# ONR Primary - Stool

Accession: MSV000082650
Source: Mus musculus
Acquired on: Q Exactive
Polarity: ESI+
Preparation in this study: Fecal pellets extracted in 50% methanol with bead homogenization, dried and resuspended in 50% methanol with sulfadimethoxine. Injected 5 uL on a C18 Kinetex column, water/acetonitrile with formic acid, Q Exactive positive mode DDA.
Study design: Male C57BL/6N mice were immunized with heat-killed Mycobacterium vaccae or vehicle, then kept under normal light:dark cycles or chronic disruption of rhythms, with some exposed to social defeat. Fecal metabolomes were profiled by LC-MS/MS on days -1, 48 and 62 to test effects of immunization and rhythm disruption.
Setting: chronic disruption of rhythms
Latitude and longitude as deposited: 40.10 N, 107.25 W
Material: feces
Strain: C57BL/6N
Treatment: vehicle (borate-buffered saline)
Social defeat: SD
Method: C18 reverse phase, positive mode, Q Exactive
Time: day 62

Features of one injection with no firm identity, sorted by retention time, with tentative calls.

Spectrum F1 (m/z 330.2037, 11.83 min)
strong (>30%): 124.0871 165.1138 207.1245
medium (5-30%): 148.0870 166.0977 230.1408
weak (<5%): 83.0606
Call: Ranked ion formulas (unconfirmed): C16H24N7O+ (89% of fragment height). By mass alone: 166.0977 C8H12N3O+, 165.1138 C8H13N4+, 124.0871 C6H10N3+.

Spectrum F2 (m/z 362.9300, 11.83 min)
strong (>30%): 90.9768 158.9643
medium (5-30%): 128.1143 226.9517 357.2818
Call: Reads as salt cluster ion (C2H9O10SNa6+). Estimated probability 0.97.

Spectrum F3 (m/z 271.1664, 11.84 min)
strong (>30%): 230.1405 [C12H16N5+ loss of C2H3N] 271.1665 [precursor]
medium (5-30%): 124.0873 [C6H10N3+ loss of C8H9N3] 148.0872 [C8H10N3+ loss of C6H9N3] 155.0455 189.1137 [C10H13N4+ loss of C4H6N2] 254.1396 [C14H16N5+ loss of NH3]
weak (<5%): 64.0487 90.8764 99.0382 166.9820
Call: Ion formula probably C14H19N6+. Estimated probability 0.63.
